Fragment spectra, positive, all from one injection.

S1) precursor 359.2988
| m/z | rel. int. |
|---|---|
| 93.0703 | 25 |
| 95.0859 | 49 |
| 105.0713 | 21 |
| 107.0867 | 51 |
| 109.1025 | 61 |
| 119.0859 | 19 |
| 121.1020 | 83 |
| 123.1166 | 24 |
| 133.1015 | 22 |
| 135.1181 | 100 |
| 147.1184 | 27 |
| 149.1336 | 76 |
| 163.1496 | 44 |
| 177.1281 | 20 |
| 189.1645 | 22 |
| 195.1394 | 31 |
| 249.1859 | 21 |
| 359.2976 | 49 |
Small ions: 133.1015 C10H13+, 123.1166 C9H15+, 121.1020 C9H13+, 119.0859 C9H11+, 95.0859 C7H11+, 93.0703 C7H9+. tR 409 s.

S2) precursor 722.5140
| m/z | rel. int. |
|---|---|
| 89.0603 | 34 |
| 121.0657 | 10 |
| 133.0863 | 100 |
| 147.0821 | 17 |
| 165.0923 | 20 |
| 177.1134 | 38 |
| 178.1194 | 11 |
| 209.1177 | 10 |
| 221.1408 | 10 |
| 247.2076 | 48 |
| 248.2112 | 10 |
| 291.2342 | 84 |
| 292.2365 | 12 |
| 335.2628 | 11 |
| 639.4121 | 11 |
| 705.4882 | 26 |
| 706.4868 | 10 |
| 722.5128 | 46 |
Best ion formula, uncertain: C41H73NO7P+. The call may need more than this one scan. tR 413 s.

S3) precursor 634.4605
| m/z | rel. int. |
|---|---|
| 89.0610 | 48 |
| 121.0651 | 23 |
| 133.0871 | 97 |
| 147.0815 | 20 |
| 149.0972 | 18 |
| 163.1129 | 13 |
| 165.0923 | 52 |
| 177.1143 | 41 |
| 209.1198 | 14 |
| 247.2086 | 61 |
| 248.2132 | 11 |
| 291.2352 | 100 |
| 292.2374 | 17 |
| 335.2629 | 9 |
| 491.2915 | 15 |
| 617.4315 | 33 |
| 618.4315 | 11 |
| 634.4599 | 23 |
Mass differences fit NH3 to 617.4315. tR 420 s.

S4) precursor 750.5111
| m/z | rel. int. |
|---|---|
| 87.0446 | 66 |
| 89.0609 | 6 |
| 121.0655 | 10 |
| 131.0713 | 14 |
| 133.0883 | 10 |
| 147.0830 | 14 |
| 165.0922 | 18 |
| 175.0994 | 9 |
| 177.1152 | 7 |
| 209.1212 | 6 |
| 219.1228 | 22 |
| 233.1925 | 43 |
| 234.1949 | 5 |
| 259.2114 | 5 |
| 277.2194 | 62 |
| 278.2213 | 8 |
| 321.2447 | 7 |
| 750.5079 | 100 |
Small ions: 121.0655 C8H9O+, 87.0446 C4H7O2+. tR 424 s.

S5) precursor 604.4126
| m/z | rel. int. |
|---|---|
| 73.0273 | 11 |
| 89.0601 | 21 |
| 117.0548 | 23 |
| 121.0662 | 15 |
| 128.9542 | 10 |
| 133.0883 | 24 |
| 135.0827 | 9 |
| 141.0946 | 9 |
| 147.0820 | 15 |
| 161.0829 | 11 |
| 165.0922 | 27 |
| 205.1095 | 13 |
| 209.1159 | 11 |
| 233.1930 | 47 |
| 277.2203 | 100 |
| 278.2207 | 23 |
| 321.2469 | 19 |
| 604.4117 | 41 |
Small ions: 117.0548 C5H9O3+, 89.0601 C4H9O2+, 73.0273 C3H5O2+. tR 424 s.

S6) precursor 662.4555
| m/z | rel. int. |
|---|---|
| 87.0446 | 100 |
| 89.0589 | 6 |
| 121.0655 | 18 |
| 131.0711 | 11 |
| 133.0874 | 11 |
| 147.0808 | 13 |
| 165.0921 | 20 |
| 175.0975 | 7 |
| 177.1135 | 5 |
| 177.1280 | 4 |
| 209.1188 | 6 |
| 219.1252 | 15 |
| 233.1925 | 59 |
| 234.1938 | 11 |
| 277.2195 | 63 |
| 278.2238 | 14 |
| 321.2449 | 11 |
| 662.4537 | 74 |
Small ions: 121.0655 C8H9O+, 89.0589 C4H9O2+, 87.0446 C4H7O2+. tR 427 s.

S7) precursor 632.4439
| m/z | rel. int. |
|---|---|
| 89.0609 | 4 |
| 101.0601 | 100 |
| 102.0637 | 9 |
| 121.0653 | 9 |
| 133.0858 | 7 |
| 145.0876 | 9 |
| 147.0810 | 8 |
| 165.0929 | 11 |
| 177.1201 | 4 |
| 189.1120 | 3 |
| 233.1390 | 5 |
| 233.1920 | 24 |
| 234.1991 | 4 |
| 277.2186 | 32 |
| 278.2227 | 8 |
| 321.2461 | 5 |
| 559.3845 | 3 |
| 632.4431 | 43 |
Small ions: 121.0653 C8H9O+, 101.0601 C5H9O2+. tR 444 s.

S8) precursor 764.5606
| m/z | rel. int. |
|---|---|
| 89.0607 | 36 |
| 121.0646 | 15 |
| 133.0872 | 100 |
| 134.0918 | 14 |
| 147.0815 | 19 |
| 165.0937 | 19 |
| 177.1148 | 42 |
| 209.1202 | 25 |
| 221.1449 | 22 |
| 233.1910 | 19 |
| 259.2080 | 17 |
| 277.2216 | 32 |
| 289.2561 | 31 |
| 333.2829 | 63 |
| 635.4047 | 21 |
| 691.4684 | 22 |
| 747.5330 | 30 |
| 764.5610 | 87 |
Mass differences fit NH3 to 747.5330. Small ions: 89.0607 C4H9O2+. tR 462 s.

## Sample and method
Organism: Homo sapiens
Acquired on: maXis
Preparation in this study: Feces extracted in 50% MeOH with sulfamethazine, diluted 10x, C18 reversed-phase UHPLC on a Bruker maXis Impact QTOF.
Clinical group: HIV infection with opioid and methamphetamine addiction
Material: feces
Treatment: with buffer
Extract: 50% methanol
Method: C18 RP-UHPLC, Bruker maXis Impact
Dataset: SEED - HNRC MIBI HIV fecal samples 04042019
Tags: CMI, SEED, HIV, fecal, Human
